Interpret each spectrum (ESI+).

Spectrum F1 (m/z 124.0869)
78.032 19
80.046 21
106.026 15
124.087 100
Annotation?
Best ion formula, uncertain: C6H10N3+. This scan alone may not settle the call. Retention 593 s.

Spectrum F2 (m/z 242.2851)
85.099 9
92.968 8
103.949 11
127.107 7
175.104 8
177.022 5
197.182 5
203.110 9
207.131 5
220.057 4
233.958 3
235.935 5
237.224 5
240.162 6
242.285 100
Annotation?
Ion formula C16H36N+; adduct and structure open. This scan alone may not settle the call. Retention 602 s.

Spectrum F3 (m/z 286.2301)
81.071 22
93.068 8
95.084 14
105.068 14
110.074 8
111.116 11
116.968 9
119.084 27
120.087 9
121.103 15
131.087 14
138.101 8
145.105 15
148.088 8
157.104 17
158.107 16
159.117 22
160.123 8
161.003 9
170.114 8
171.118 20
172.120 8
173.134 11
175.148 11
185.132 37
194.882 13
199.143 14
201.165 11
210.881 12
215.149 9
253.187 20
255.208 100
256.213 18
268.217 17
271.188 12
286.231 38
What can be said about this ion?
Small ions: 159.117 C12H15+, 81.071 C6H9+. Retention 603 s.

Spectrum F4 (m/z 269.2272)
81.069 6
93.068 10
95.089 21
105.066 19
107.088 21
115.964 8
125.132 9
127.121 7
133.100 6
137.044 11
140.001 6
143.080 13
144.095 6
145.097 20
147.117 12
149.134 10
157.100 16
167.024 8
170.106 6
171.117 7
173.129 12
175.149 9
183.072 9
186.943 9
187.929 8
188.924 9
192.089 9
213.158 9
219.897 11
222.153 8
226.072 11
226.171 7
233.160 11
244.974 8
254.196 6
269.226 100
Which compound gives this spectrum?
Best ion formula, uncertain: C20H29+. This scan alone may not settle the call. Some main peaks are unassigned, so the spectrum may be mixed. Retention 599 s.

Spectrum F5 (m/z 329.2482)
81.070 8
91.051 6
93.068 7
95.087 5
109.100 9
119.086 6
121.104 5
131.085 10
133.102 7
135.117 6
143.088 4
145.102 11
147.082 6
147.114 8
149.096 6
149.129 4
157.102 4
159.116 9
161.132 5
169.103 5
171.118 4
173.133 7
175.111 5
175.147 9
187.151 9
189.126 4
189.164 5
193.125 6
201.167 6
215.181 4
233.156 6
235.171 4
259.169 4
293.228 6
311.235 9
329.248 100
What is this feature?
Ion formula C22H33O2+; adduct and structure open. This scan alone may not settle the call. Retention 604 s.

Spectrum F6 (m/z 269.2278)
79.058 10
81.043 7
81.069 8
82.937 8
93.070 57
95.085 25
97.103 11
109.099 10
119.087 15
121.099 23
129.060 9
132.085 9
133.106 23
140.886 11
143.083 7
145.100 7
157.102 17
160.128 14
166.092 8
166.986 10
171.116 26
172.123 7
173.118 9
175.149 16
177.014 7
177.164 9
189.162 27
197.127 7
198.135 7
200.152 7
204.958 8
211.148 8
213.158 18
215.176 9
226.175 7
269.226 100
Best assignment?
Best ion formula, uncertain: C20H29+. This scan alone may not settle the call. Retention 600 s.

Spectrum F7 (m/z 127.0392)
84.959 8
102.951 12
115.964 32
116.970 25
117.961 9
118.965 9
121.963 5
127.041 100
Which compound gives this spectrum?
Best ion formula, uncertain: C6H7O3+. Retention 592 s.

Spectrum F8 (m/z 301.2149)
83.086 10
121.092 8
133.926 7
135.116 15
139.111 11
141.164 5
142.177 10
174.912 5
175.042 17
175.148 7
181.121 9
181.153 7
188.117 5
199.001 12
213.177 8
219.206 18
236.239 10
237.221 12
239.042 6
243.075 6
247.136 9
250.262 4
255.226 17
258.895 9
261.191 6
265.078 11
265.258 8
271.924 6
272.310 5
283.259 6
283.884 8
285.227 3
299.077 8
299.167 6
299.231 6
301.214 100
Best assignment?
Ion formula C18H30NaO2+; adduct and structure open. Another ion of the same compound would help confirm this. Retention 586 s.

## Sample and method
Organism: Mus musculus
Mass spectrometer: maXis
Study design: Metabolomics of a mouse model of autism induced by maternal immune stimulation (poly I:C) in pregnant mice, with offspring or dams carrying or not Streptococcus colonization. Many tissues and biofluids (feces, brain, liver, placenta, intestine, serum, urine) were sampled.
Treatment: poly I:C, Streptococcus
Material: liver
Title: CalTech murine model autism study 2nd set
